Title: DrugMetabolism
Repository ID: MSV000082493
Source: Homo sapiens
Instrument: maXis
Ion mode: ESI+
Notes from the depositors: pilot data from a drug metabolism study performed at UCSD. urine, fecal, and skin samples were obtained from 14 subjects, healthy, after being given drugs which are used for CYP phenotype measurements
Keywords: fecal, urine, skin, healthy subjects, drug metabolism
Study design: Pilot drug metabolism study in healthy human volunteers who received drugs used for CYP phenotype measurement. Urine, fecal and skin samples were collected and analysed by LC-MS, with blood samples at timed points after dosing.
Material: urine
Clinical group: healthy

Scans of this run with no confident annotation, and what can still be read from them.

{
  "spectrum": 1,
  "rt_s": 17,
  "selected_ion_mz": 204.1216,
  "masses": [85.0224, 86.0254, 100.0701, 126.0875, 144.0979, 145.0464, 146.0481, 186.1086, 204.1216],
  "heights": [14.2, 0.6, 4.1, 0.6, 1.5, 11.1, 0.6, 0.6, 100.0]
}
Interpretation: The ion is C9H18NO4+.

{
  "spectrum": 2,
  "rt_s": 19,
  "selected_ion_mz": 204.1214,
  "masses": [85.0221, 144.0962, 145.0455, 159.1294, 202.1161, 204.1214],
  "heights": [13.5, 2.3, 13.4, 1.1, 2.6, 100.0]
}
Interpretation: The ion is C9H18NO4+. This scan alone may not settle the call.

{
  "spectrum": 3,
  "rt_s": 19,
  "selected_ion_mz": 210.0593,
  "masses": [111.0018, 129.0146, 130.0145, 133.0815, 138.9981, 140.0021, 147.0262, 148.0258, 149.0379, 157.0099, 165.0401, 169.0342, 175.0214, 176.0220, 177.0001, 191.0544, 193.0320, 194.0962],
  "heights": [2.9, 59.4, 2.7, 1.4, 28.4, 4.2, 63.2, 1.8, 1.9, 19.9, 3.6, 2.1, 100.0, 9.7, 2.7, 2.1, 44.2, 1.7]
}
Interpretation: Mass differences fit NH3 to 193.0320, H2O + NH3 to 175.0214.

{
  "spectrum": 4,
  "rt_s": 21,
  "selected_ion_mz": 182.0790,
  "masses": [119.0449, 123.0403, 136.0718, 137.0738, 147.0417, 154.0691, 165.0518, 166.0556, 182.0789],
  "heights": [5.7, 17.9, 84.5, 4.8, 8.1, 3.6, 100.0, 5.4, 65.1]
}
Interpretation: Best ion formula, uncertain: C9H12NO3+. This scan alone may not settle the call.

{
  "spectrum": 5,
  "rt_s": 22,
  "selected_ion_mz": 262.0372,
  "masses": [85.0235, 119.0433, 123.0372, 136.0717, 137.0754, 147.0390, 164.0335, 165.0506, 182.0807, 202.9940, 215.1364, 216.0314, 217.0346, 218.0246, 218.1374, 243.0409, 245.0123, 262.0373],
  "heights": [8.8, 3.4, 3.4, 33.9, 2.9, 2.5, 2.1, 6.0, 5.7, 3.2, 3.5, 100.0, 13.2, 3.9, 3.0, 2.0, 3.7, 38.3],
  "ion": ["", "", "", "", "", "", "", "", "C9H12NO3+ (*Oc1ccc(CC(N)C(=O)O)cc1)", "", "", "C8H10NO4S+ (CH2O2 lost)", "", "", "", "", "", "precursor"]
}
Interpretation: [M+H]+ of C9H11NO6S, probably tyrosine O-sulfate, NC(Cc1ccc(OS(=O)(=O)O)cc1)C(=O)O. Class: Carboxylic acids and derivatives. (p = 0.72).
Ranked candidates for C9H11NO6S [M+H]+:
  tyrosine O-sulfate, NC(Cc1ccc(OS(=O)(=O)O)cc1)C(=O)O: 72%
  none of these: 28%

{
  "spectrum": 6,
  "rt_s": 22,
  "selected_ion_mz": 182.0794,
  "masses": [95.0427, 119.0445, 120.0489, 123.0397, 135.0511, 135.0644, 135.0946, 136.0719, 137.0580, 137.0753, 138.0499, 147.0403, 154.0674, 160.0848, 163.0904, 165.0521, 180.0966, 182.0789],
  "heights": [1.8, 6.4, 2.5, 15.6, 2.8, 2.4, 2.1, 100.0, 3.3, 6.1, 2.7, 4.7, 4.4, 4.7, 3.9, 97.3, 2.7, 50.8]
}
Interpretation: The ion is C9H12NO3+. This scan alone may not settle the call.

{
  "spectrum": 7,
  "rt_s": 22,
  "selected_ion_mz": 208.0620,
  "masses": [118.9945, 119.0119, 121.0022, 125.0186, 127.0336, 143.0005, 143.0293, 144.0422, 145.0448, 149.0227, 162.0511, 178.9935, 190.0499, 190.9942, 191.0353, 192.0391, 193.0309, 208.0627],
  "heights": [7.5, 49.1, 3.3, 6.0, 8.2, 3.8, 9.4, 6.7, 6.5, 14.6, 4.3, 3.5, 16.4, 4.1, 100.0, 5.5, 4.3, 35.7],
  "ion": ["", "", "", "", "", "", "", "", "", "", "", "", "", "", "C7H11O4S+ (NH3 lost)", "", "", "precursor"]
}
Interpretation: The ion is C7H14NO4S+. Class: Carboxylic acids and derivatives. This scan alone may not settle the call. (p = 0.90)

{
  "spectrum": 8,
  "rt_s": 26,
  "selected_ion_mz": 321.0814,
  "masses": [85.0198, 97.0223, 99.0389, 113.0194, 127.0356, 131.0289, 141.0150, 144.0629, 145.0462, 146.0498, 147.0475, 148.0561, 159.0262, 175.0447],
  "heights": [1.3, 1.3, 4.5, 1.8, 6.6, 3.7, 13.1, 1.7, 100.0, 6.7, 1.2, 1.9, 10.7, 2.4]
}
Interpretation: C12H17O10+; most likely C12H16O10 as [M+H]+. No structure assigned. Some main peaks are unassigned, so the spectrum may be mixed.

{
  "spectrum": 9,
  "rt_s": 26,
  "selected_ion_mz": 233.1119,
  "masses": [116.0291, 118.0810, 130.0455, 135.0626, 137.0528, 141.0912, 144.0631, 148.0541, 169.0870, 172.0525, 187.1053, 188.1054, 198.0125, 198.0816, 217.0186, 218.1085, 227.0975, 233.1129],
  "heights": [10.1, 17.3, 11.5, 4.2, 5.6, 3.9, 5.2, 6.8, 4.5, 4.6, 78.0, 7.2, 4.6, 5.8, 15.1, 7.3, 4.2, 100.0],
  "ion": ["", "", "", "", "", "C8H13O2+ (CH4N2O3 lost)", "", "", "", "", "C8H15N2O3+ (CH2O2 lost)", "", "", "", "", "", "", "precursor"]
}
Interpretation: C9H17N2O5+; most likely C9H16N2O5 as [M+H]+. No structure assigned. Class: Carboxylic acids and derivatives. This scan alone may not settle the call. (p = 0.75)

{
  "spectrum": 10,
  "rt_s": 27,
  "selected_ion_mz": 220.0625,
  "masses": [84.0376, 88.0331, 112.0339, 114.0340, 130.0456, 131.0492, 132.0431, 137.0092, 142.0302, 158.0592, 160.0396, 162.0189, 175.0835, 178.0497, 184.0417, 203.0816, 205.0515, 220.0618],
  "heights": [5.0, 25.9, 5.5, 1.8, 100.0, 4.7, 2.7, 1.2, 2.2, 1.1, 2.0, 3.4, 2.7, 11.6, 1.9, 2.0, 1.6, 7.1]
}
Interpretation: The ion is C8H14NO4S+. Class: Carboxylic acids and derivatives. This scan alone may not settle the call. (p = 0.95)

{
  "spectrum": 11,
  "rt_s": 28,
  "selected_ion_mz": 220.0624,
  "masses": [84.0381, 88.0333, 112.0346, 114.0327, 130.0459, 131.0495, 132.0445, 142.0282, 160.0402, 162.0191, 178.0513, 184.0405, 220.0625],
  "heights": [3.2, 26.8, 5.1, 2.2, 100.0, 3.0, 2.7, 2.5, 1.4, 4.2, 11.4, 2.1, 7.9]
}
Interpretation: The ion is C8H14NO4S+. This scan alone may not settle the call.

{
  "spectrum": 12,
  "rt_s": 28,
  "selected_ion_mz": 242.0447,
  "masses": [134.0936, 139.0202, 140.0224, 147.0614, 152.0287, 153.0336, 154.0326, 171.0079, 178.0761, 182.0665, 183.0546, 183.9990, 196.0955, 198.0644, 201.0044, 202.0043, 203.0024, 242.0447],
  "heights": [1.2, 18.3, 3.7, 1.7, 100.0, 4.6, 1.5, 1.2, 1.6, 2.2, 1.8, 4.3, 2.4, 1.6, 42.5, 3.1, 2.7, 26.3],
  "ion": ["", "C7H7OS+ (CH6NNaO3 lost)", "", "", "", "", "", "", "", "", "", "", "", "", "", "", "", "precursor"]
}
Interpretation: C8H13NNaO4S+; most likely C8H13NO4S as [M+Na]+. No structure assigned. Class: Carboxylic acids and derivatives. (p = 0.73).
Ranked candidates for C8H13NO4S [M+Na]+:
  N-acetylalliin, C=CCS(=O)CC(NC(C)=O)C(=O)O: 12%
  none of these: 88%

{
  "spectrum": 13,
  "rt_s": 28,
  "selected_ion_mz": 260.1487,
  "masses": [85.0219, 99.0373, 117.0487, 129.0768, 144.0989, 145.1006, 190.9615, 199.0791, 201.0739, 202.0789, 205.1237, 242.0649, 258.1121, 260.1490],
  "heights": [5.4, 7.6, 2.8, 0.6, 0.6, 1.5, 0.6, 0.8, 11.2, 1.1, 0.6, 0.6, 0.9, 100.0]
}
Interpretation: Best ion formula, uncertain: C12H22NO5+. This scan alone may not settle the call.

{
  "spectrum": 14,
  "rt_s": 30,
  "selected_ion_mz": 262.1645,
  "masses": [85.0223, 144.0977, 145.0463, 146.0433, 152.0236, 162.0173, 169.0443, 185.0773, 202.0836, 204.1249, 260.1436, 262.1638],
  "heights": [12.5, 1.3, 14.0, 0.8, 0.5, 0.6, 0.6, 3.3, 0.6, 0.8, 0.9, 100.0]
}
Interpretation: Best ion formula, uncertain: C12H24NO5+.

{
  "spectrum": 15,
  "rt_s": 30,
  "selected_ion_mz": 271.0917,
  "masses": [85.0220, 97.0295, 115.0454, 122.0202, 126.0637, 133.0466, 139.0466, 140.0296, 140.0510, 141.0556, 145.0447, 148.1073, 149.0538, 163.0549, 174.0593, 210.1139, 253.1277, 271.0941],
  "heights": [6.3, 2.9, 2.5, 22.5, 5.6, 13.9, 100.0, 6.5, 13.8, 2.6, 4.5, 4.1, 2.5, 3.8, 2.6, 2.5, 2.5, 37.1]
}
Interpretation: C11H15N2O6+; most likely C11H14N2O6 as [M+H]+. No structure assigned. This scan alone may not settle the call. (p = 0.80).
Ranked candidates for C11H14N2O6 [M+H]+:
  1 Beta-ribofuranosylpyridin-4-one 3-carboxamide, NC(=O)c1cn(C2OC(CO)C(O)C2O)ccc1=O: 13%
  NC(=O)c1cccn(C2OC(CO)C(O)C2O)c1=O: 5%
  none of these: 82%

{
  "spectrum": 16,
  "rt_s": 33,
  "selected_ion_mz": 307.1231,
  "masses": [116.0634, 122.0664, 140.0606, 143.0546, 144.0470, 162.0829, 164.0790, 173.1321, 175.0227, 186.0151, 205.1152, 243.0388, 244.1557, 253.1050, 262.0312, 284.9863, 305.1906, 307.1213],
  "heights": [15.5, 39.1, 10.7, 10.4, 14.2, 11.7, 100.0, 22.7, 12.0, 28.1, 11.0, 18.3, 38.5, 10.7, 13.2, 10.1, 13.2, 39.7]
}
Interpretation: The ion is C14H19N4O2S+. This scan alone may not settle the call.

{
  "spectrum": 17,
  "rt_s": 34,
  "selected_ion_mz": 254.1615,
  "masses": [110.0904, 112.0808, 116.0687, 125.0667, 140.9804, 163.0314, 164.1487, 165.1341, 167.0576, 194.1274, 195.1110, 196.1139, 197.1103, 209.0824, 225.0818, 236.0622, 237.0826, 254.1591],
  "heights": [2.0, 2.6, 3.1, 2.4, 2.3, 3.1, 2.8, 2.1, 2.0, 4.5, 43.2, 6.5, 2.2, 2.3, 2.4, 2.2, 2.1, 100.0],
  "ion": ["", "", "", "", "", "", "", "C5H17N4O2+ (C6H3N lost)", "", "C10H16N3O+ (CH4N2O lost)", "C10H15N2O2+ (CH5N3 lost)", "", "", "", "", "", "", "precursor"]
}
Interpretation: Tentatively Verpacamide A, NC(N)=NCCCC1NC(=O)C2CCCN2C1=O or a related isomer (C11H19N5O2, [M+H]+). Class: Carboxylic acids and derivatives. This scan alone may not settle the call. (p = 0.55).
Ranked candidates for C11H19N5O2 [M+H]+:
  Verpacamide A, NC(N)=NCCCC1NC(=O)C2CCCN2C1=O: 55%
  none of these: 45%

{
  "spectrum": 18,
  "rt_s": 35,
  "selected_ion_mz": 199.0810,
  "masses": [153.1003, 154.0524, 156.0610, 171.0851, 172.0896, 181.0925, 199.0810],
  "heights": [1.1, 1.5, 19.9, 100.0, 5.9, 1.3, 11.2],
  "ion": ["", "", "", "C6H11N4O2+ (CO lost)", "", "", "precursor"]
}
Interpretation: C7H11N4O3+; most likely C7H10N4O3 as [M+H]+. No structure assigned. This scan alone may not settle the call. (p = 0.91)

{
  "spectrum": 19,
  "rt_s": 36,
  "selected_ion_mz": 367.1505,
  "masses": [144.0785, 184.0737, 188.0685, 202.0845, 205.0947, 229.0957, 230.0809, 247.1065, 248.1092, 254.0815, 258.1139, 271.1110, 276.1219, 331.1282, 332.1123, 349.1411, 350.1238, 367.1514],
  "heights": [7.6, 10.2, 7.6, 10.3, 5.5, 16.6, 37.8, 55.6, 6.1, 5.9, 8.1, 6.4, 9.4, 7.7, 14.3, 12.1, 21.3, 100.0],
  "ion": ["C10H10N+", "C12H10NO+ (C5H13NO6 lost)", "C11H10NO2+ (C6H13NO5 lost)", "C12H12NO2+ (C5H11NO5 lost)", "C11H13N2O2+ (C6H10O5 lost)", "C13H13N2O2+ (C4H10O5 lost)", "C13H12NO3+ (C4H11NO4 lost)", "C13H15N2O3+ (C4H8O4 lost)", "", "C15H12NO3+ (C2H11NO4 lost)", "C15H16NO3+ (C2H7NO4 lost)", "", "C15H18NO4+ (C2H5NO3 lost)", "C17H19N2O5+ (2 H2O lost)", "C17H18NO6+ (H2O + NH3 lost)", "C17H21N2O6+ (H2O lost)", "C17H20NO7+ (NH3 lost)", "precursor"]
}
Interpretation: [M+H]+ of C17H22N2O7; probably 1-beta-D-Glucopyranosyl-L-tryptophan, NC(Cc1cn(C2OC(CO)C(O)C(O)C2O)c2ccccc12)C(=O)O or a near isomer. (p = 0.72).
Ranked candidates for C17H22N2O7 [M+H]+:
  Tryptophan 2-C-mannoside, NC(Cc1c(C2OC(CO)C(O)C(O)C2O)[nH]c2ccccc12)C(=O)O: 30%
  O=C(O)C1Cc2c([nH]c3ccccc23)C(C(O)C(O)C(O)C(O)CO)N1: 12%
  1-beta-D-Glucopyranosyl-L-tryptophan, NC(Cc1cn(C2OC(CO)C(O)C(O)C2O)c2ccccc12)C(=O)O: 10%
  none of these: 48%

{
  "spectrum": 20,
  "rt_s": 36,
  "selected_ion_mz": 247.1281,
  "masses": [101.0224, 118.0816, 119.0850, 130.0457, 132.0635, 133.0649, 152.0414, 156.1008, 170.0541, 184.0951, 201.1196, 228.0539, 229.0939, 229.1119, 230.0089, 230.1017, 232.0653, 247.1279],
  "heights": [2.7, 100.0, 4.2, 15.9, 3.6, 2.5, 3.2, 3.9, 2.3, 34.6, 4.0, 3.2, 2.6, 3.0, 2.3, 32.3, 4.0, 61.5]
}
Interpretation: The ion is C10H19N2O5+.

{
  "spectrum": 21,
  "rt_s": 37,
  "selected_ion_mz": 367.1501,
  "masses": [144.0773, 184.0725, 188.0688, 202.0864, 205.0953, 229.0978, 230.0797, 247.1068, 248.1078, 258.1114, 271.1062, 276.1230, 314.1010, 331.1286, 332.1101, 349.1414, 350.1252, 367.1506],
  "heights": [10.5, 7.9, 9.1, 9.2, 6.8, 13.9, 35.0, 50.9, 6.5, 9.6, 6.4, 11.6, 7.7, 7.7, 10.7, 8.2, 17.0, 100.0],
  "ion": ["", "", "C11H10NO2+ (C6H13NO5 lost)", "C12H12NO2+ (C5H11NO5 lost)", "C11H13N2O2+ (C6H10O5 lost)", "C13H13N2O2+ (C4H10O5 lost)", "C13H12NO3+ (C4H11NO4 lost)", "C13H15N2O3+ (C4H8O4 lost)", "", "C15H16NO3+ (C2H7NO4 lost)", "C15H15N2O3+ (C2H8O4 lost)", "C15H18NO4+ (C2H5NO3 lost)", "C17H16NO5+ (2 H2O + NH3 lost)", "C17H19N2O5+ (2 H2O lost)", "C17H18NO6+ (H2O + NH3 lost)", "C17H21N2O6+ (H2O lost)", "C17H20NO7+ (NH3 lost)", "precursor"]
}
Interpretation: Tentatively Tryptophan 2-C-mannoside, NC(Cc1c(C2OC(CO)C(O)C(O)C2O)[nH]c2ccccc12)C(=O)O or a related isomer (C17H22N2O7, [M+H]+). (p = 0.69).
Ranked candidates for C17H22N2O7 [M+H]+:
  Tryptophan 2-C-mannoside, NC(Cc1c(C2OC(CO)C(O)C(O)C2O)[nH]c2ccccc12)C(=O)O: 41%
  O=C(O)C1Cc2c([nH]c3ccccc23)C(C(O)C(O)C(O)C(O)CO)N1: 9%
  none of these: 50%

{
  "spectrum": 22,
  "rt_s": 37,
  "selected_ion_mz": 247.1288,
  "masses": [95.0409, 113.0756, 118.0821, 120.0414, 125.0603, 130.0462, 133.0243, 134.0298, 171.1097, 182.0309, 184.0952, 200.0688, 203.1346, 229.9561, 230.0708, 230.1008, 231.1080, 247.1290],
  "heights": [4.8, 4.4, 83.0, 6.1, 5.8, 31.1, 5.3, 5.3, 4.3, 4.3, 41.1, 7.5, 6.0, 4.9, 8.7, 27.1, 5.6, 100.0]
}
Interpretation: C10H19N2O5+; most likely C10H18N2O5 as [M+H]+. No structure assigned.

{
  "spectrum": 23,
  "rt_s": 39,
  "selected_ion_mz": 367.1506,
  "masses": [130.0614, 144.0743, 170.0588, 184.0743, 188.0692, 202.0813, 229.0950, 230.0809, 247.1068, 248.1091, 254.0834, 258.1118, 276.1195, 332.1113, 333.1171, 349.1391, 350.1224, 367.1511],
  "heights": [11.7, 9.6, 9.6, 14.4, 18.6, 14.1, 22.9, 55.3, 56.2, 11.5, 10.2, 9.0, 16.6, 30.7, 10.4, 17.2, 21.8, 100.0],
  "ion": ["", "", "C11H8NO+ (C6H15NO6 lost)", "C12H10NO+ (C5H13NO6 lost)", "C11H10NO2+ (C6H13NO5 lost)", "", "C13H13N2O2+ (C4H10O5 lost)", "C13H12NO3+ (C4H11NO4 lost)", "C13H15N2O3+ (C4H8O4 lost)", "", "", "C15H16NO3+ (C2H7NO4 lost)", "", "C17H18NO6+ (H2O + NH3 lost)", "", "C17H21N2O6+ (H2O lost)", "C17H20NO7+ (NH3 lost)", "precursor"]
}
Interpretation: Tentatively Tryptophan 2-C-mannoside, NC(Cc1c(C2OC(CO)C(O)C(O)C2O)[nH]c2ccccc12)C(=O)O or a related isomer (C17H22N2O7, [M+H]+). (p = 0.66).
Ranked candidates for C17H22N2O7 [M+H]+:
  Tryptophan 2-C-mannoside, NC(Cc1c(C2OC(CO)C(O)C(O)C2O)[nH]c2ccccc12)C(=O)O: 40%
  O=C(O)C1Cc2c([nH]c3ccccc23)C(C(O)C(O)C(O)C(O)CO)N1: 9%
  none of these: 51%

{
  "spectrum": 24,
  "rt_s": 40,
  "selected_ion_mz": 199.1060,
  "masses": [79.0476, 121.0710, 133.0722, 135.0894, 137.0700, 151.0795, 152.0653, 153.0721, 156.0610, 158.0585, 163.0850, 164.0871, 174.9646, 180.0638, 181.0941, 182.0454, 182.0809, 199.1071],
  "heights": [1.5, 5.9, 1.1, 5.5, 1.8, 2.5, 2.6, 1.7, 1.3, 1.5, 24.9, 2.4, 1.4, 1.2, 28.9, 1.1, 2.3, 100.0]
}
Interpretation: The ion is C9H15N2O3+. This scan alone may not settle the call.

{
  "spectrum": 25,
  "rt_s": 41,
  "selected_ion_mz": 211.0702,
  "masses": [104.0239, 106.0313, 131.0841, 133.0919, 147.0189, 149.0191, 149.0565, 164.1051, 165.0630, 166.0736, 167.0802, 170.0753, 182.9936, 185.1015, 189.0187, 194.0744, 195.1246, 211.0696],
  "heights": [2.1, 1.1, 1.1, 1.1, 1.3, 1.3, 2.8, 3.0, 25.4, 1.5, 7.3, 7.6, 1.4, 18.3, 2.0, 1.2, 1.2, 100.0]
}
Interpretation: The ion is C9H11N2O4+. This scan alone may not settle the call.
